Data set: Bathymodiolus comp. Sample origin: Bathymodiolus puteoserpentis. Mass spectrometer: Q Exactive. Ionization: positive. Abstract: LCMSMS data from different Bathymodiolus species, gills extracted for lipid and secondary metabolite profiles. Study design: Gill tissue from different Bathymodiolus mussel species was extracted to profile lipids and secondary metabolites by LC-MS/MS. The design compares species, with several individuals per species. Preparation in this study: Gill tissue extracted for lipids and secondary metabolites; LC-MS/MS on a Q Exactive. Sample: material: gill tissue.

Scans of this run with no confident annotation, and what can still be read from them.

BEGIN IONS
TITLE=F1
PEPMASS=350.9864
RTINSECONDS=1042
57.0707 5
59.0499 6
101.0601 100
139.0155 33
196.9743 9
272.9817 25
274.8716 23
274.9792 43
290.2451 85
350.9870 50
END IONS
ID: Tentative composition C9H18Cl3NaO4P+. The selected precursor is its M+2 isotope peak.

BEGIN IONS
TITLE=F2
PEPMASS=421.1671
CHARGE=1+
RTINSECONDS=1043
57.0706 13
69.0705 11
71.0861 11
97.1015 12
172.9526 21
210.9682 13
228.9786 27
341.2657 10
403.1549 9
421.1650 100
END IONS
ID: Low-mass fragments fit 97.1015 C7H13+, 71.0861 C5H11+, 69.0705 C5H9+, 57.0706 C4H9+. No confident formula. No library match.

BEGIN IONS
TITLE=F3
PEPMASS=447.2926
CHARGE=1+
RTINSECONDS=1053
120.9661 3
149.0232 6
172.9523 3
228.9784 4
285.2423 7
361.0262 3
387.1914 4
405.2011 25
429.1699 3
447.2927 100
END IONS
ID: Ion formula C21H44NaO8+; adduct and structure open. This ion alone may not settle the call.

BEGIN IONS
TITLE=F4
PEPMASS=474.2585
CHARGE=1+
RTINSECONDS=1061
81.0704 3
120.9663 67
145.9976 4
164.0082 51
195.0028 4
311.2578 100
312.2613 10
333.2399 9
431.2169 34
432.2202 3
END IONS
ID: Ion formula C21H42NNaO7P+; adduct and structure open.

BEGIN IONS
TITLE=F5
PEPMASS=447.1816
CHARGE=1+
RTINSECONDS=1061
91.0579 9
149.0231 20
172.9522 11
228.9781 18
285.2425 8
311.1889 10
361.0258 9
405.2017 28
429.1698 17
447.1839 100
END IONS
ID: No confident formula. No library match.

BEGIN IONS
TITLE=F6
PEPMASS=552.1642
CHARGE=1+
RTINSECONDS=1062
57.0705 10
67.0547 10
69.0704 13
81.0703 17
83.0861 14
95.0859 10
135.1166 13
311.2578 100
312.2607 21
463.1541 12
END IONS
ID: Low-mass fragments fit 95.0859 C7H11+, 83.0861 C6H11+, 81.0703 C6H9+, 69.0704 C5H9+, 67.0547 C5H7+, 57.0705 C4H9+. No confident formula. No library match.

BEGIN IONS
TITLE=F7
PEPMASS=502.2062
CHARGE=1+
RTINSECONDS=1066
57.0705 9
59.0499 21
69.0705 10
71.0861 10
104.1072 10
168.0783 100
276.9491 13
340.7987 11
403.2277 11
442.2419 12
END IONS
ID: Low-mass fragments fit 104.1072 C5H14NO+, 71.0861 C5H11+, 69.0705 C5H9+, 57.0705 C4H9+. No confident formula. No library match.

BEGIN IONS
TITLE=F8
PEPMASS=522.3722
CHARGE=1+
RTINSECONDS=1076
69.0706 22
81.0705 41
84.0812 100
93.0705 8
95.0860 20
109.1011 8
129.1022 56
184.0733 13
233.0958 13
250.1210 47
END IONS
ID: C29H52N3O3S+; most likely C29H51N3O3S as [M+H]+. No structure assigned. Confidence 0.87.
Possible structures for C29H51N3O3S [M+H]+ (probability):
- 0.22 CC(C)=CCCC(C)=CCCC(C)=CCCC(C)=CCSCC(NC(=O)C(N)CCCCN)C(=O)O (in silico)
- 0.78 other
Peak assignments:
- 69.0706 = C5H9+
- 81.0705 = C6H9+
- 84.0812 = C5H10N+
- 93.0705 = C7H9+
- 95.0860 = C7H11+
- 109.1011 = C8H13+
- 129.1022 = C6H13N2O+
